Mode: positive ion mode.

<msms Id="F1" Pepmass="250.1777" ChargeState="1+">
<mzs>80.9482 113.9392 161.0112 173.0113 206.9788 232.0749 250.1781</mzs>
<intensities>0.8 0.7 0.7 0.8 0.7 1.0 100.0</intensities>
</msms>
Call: Ion formula C13H25NNaO2+; adduct and structure open. This ion alone may not settle the call. Retention 12.0 min. Collision energy 32.

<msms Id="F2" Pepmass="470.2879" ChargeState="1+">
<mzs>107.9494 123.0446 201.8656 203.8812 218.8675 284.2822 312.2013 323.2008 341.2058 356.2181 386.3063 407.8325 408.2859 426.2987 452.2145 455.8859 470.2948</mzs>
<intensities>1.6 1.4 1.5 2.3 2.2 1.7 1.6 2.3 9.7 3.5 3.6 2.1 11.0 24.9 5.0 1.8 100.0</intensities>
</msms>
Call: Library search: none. No confident formula. Neutral losses: CO2 to 426.2987. Fragments with one fitting formula: 123.0446 C7H7O2+. Retention 12.1 min. Collision energy 32.

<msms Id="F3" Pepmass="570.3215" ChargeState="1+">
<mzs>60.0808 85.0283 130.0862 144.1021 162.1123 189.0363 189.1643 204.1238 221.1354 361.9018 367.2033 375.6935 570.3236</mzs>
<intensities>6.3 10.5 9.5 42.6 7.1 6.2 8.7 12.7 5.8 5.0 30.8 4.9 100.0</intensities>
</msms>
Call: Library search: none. No confident formula. Fragments with one fitting formula: 162.1123 C7H16NO3+, 144.1021 C7H14NO2+, 130.0862 C6H12NO2+, 85.0283 C4H5O2+, 60.0808 C3H10N+. Retention 12.1 min. Collision energy 32.

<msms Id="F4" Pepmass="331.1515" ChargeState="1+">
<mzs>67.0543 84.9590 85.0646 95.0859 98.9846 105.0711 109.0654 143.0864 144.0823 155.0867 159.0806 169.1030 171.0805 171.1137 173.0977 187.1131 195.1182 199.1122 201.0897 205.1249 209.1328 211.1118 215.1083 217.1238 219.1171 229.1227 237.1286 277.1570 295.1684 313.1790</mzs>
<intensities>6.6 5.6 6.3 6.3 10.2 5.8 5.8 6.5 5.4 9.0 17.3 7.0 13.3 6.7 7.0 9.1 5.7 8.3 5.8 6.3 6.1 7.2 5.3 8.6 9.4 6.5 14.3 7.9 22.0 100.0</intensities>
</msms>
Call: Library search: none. No confident formula. Fragments with one fitting formula: 109.0654 C7H9O+, 95.0859 C7H11+, 85.0646 C5H9O+, 67.0543 C5H7+. The spectrum may be mixed. Retention 12.1 min. Collision energy 32.

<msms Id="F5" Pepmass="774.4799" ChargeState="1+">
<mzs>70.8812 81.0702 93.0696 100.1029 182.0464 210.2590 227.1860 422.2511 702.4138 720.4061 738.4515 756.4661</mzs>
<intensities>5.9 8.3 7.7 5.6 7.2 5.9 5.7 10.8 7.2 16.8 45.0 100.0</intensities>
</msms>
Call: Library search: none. No confident formula. Fragments with one fitting formula: 93.0696 C7H9+, 81.0702 C6H9+. Retention 12.1 min. Collision energy 32.

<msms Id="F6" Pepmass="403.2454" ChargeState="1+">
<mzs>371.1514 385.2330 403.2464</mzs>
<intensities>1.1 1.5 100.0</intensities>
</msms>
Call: Best ion formula, uncertain: C22H36NaO5+. This scan alone may not settle the call. Retention 12.1 min. Collision energy 32.

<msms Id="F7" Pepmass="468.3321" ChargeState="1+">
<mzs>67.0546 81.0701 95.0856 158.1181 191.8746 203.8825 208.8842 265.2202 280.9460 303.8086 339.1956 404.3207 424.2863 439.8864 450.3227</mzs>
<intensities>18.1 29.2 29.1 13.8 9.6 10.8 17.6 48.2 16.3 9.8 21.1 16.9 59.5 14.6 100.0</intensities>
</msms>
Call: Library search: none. No confident formula. Neutral losses: H2O to 450.3227. Fragments with one fitting formula: 158.1181 C8H16NO2+, 95.0856 C7H11+, 81.0701 C6H9+, 67.0546 C5H7+. Retention 12.1 min. Collision energy 32.

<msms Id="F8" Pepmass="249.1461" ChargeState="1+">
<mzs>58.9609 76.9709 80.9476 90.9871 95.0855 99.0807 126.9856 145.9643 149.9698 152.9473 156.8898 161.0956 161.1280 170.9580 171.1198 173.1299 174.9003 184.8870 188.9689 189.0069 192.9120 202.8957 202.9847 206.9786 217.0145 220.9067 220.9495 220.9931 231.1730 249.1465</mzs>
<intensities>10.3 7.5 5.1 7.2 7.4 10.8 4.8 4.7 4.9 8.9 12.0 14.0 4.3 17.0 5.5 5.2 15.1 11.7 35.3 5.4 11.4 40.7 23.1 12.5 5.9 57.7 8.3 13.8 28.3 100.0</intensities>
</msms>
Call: Likely inorganic or metal-containing ion. Confidence 0.80. The spectrum may be mixed. Retention 12.1 min. Collision energy 32.

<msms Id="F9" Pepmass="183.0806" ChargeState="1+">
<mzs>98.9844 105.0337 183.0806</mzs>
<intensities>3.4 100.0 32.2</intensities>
<annotation>"" "C7H5O+ benzoyl" "precursor"</annotation>
</msms>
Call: [M+H]+ of C13H10O, probably Benzophenone, O=C(c1ccccc1)c1ccccc1. Confidence 0.82. Retention 12.1 min. Collision energy 32.
Possible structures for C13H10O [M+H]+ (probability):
  Benzophenone, O=C(c1ccccc1)c1ccccc1 (82%)
  1-phenylhepta-3,5-diyn-1-one, CC#CC#CCC(=O)c1ccccc1 (4%)
  none of these (14%)

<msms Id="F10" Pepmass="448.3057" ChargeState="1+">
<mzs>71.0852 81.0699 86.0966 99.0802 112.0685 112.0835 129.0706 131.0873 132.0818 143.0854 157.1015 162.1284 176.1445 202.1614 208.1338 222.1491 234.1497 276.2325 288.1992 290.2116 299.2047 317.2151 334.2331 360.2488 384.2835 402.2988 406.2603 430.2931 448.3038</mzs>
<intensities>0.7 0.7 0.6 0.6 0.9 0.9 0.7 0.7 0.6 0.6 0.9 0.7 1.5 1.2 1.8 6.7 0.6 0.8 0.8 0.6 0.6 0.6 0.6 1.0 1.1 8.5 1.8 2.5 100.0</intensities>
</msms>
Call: Ion formula C26H42NO5+; adduct and structure open. Retention 12.0 min. Collision energy 32.

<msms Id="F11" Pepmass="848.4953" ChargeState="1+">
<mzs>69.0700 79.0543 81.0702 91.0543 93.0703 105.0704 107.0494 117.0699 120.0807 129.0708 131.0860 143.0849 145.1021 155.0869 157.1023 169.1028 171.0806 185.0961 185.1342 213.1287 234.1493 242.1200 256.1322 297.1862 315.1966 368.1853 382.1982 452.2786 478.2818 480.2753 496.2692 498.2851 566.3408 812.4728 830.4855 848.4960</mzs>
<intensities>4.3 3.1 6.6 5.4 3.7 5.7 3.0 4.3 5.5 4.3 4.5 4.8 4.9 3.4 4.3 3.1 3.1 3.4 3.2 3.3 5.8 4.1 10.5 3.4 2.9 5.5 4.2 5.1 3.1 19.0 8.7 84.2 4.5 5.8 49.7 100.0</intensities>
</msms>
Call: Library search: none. No confident formula. Neutral losses: H2O to 830.4855. Fragments with one fitting formula: 131.0860 C10H11+, 120.0807 C8H10N+, 117.0699 C9H9+, 105.0704 C8H9+, 91.0543 C7H7+, 81.0702 C6H9+, 69.0700 C5H9+. Retention 12.1 min. Collision energy 32.

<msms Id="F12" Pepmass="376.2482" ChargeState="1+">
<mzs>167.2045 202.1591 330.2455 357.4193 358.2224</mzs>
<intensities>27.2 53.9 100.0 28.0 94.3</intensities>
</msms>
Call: Best ion formula, uncertain: C22H34NO4+. Retention 12.1 min. Collision energy 32.

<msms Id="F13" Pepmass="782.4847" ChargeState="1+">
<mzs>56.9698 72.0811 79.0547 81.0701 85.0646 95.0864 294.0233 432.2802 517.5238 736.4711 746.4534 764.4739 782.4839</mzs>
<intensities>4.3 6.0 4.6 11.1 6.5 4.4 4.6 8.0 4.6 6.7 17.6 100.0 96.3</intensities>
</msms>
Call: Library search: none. No confident formula. Neutral losses: H2O to 764.4739. Fragments with one fitting formula: 85.0646 C5H9O+, 81.0701 C6H9+, 72.0811 C4H10N+. Retention 12.1 min. Collision energy 32.

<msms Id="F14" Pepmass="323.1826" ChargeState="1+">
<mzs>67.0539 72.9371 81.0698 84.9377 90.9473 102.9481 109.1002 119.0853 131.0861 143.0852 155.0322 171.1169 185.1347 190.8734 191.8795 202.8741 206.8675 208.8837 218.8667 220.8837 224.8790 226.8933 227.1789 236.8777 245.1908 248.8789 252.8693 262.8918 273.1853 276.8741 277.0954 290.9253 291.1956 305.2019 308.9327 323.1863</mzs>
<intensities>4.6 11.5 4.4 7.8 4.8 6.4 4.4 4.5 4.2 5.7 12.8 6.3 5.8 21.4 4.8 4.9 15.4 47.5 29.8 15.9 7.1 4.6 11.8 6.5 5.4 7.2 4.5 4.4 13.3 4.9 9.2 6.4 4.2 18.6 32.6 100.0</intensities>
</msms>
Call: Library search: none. No confident formula. Fragments with one fitting formula: 171.1169 C13H15+, 143.0852 C11H11+, 131.0861 C10H11+, 119.0853 C9H11+, 81.0698 C6H9+, 67.0539 C5H7+. The spectrum may be mixed. Retention 12.1 min. Collision energy 32.

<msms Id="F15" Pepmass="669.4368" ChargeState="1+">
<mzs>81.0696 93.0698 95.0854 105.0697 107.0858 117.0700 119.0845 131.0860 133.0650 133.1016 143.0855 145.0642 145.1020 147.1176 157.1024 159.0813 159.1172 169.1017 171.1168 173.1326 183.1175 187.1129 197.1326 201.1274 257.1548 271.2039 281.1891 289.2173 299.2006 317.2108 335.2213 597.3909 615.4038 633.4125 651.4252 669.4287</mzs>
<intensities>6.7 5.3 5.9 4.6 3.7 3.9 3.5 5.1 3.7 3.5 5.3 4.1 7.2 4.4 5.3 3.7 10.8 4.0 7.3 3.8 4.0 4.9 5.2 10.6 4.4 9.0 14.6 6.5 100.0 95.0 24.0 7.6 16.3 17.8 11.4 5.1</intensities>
<annotation>"C6H9+" "C7H9+" "C7H11+" "C8H9+" "" "" "" "C10H11+" "" "" "C11H11+" "C10H9O+" "C11H13+" "C11H15+" "" "" "C12H15+" "C13H13+" "C13H15+" "" "C14H15+" "C13H15O+" "C15H17+" "C14H17O+" "C17H21O2+" "" "" "C19H29O2+" "C20H27O2+" "C20H29O3+" "C20H31O4+" "" "C40H55O5+ loss of 3 H2O" "" "C40H59O7+ loss of H2O" "precursor"</annotation>
</msms>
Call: Best ion formula, uncertain: C40H61O8+. Confidence 0.55. Retention 12.1 min. Collision energy 32.

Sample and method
Species: Homo sapiens
Instrument: Thermo Q Exactive HF-X Orbitrap
Preparation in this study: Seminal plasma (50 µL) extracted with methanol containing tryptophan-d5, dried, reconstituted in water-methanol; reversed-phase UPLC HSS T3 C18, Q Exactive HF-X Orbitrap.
Material: seminal plasma
Clinical group: low semen quality
Birth outcome: Not-live birth
Run details: seminal quality: LSQ
Title: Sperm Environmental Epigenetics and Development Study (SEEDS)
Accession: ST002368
